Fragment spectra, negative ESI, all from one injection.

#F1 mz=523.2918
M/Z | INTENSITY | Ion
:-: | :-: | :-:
57.0345 | 32 | C3H5O-
59.0139 | 10 | C2H3O2-
87.0452 | 13 | C4H7O2-
136.0532 | 13 | C8H8O2-•
148.0531 | 14 | C9H8O2-•
163.0765 | 10 | C10H11O2-
165.0925 | 10 | C10H13O2-
173.0820 | 100 | C8H13O4-
203.0920 | 7 | 
523.2904 | 85 | precursor
Best ion formula, uncertain: C28H43O9-. Energy setting: 27.5.

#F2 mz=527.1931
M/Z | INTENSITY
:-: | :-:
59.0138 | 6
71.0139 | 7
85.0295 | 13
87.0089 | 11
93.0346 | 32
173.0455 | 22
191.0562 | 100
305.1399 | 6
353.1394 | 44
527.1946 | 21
Formula candidates: C28H31O10- (85% of fragment height). The first would be C28H32O10 as [M-H]-. If C28H31O10-: fragments: 353.1394 C21H21O5-, 305.1399 C17H21O5-, 191.0562 C7H11O6-, 173.0455 C7H9O5-, 93.0346 C6H5O-, 87.0089 C3H3O3-, 85.0295 C4H5O2-, 71.0139 C3H3O2-, 59.0138 C2H3O2-. Energy setting: 27.5.

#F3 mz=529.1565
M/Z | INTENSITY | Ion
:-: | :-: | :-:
69.1033 | 14 | 
83.0504 | 22 | C5H7O-
116.0508 | 41 | 
119.0502 | 43 | C8H7O-
125.0610 | 26 | C7H9O2-
135.0455 | 22 | C8H7O2-
163.0403 | 42 | C9H7O3-
179.0351 | 32 | C9H7O4-
187.0614 | 38 | C8H11O5-
203.0827 | 100 | 
Best ion formula, uncertain: C23H29O14-. Energy setting: 27.5.

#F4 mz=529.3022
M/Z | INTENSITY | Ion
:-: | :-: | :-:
59.0138 | 7 | C2H3O2-
71.0138 | 5 | C3H3O2-
89.0245 | 6 | C3H5O3-
101.0244 | 7 | C4H5O3-
195.1389 | 10 | C12H19O2-
223.1338 | 6 | C13H19O3-
253.0929 | 29 | C9H17O8-
275.2012 | 5 | 
293.2124 | 100 | C18H29O3-
294.2155 | 6 | 
A weak lead: MGMG 18:3;O, C27H46O10, [M-H]-. Energy setting: 27.5.

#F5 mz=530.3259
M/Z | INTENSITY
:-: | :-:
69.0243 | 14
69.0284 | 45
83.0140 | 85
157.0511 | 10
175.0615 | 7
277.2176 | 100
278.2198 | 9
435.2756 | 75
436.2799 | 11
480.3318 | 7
Small ions: 157.0511 C7H9O4-, 83.0140 C4H3O2-. Energy setting: 27.5.

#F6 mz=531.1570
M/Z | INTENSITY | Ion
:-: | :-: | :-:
71.0502 | 3 | 
72.9931 | 3 | 
81.0347 | 15 | C5H5O-
84.0215 | 1 | 
99.0453 | 30 | C5H7O2-
127.0405 | 1 | 
145.0508 | 100 | C6H9O4-
146.0546 | 1 | 
189.0406 | 38 | C7H9O6-
190.0436 | 2 | 
Best ion formula, uncertain: C19H31O17-. Energy setting: 27.5.

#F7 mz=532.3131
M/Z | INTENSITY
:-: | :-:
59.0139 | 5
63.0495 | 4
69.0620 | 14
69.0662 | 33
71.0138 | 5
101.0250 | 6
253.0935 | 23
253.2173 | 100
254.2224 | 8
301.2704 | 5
Small ions: 101.0250 C4H5O3-, 71.0138 C3H3O2-, 59.0139 C2H3O2-. Energy setting: 27.5.

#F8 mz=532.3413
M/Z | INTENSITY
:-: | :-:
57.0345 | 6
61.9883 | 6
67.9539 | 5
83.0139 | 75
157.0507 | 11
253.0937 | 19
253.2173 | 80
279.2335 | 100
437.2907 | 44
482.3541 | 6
Small ions: 83.0139 C4H3O2-, 57.0345 C3H5O-. Energy setting: 27.5.

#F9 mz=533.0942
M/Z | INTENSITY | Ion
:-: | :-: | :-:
113.0246 | 9 | C5H5O3-
187.0762 | 6 | C12H11O2-
227.0353 | 30 | C13H7O4-
229.0503 | 10 | C13H9O4-
255.0302 | 52 | 
257.0817 | 8 | C15H13O4-
284.0327 | 76 | C15H8O6-•
285.0405 | 100 | C15H9O6-
286.0448 | 7 | 
489.1023 | 43 | 
Tentatively UNII-Y21Y84KXUM, O=C(O)CC(=O)OCC1OC(Oc2c(-c3ccc(O)cc3)oc3cc(O)cc(O)c3c2=O)C(O)C(O)C1O or a related isomer (C24H22O14, [M-H]-). Energy setting: 27.5.
Ranked candidates for C24H22O14 [M-H]-: UNII-Y21Y84KXUM, O=C(O)CC(=O)OCC1OC(Oc2c(-c3ccc(O)cc3)oc3cc(O)cc(O)c3c2=O)C(O)C(O)C1O (0.35); O=C(O)CC(=O)OC1C(CO)OC(Oc2c(-c3ccc(O)cc3)oc3cc(O)cc(O)c3c2=O)C(O)C1O (0.08); O=C(O)CC(=O)OC1C(O)C(CO)OC(Oc2c(-c3ccc(O)cc3)oc3cc(O)cc(O)c3c2=O)C1O (0.07); something else (0.50)

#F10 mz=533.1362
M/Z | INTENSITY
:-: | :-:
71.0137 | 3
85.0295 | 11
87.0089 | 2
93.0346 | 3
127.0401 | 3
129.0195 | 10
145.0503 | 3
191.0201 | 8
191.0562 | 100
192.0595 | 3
Formula candidates: C31H21N2O7- (80% of fragment height). Small ions: 85.0295 C4H5O2-. Energy setting: 27.5.

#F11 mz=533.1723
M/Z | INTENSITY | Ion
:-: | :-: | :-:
71.0137 | 1 | 
85.0296 | 10 | C4H5O2-
87.0088 | 3 | 
93.0346 | 2 | 
111.0454 | 1 | 
127.0400 | 2 | 
129.0194 | 4 | 
191.0197 | 2 | 
191.0562 | 100 | C7H11O6-
192.0598 | 2 | 
Best ion formula, uncertain: C19H33O17-. Energy setting: 27.5.

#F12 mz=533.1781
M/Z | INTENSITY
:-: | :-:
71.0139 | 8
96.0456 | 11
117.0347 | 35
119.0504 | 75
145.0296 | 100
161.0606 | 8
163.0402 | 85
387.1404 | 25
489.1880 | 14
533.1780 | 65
Formula candidates: C17H33N4O13S- (96% of fragment height). Small ions: 96.0456 C5H6NO-, 71.0139 C3H3O2-. Energy setting: 27.5.

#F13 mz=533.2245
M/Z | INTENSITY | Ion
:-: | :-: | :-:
59.0139 | 70 | C2H3O2-
69.0336 | 52 | 
85.0296 | 43 | C4H5O2-
113.0246 | 98 | C5H5O3-
133.0297 | 100 | C8H5O2-
161.0250 | 34 | C9H5O3-
215.0713 | 39 | C13H11O3-
229.0876 | 40 | C14H13O3-
353.1386 | 34 | 
436.0966 | 63 | 
Best ion formula, uncertain: C24H37O13-. Energy setting: 27.5.

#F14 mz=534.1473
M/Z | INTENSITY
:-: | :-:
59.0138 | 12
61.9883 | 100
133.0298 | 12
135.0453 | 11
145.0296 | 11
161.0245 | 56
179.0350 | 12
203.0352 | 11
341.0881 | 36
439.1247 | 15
Formula candidates: C21H28NO15- (100% of fragment height). If C21H28NO15-: fragment formulas: 439.1247 C20H23O11-, 341.0881 C15H17O9-, 203.0352 C11H7O4-, 179.0350 C9H7O4-, 161.0245 C9H5O3-, 145.0296 C9H5O2-, 135.0453 C8H7O2-, 133.0298 C8H5O2-, 59.0138 C2H3O2-. Energy setting: 27.5.

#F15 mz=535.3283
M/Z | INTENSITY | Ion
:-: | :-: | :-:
117.0348 | 2 | 
119.0504 | 100 | C8H7O-
120.0539 | 2 | 
145.0297 | 3 | 
163.0402 | 97 | C9H7O3-
164.0437 | 3 | 
535.3276 | 12 | precursor
Likely formula C30H48O8 ([M-H]-, ion C30H47O8-). Energy setting: 27.5.

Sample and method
Organism listed for the study: Lygodium japonicum
MS platform: Q Exactive
Dataset: Reference metabolome of Lygodium japonicum, several tissues, redundant spectra removed
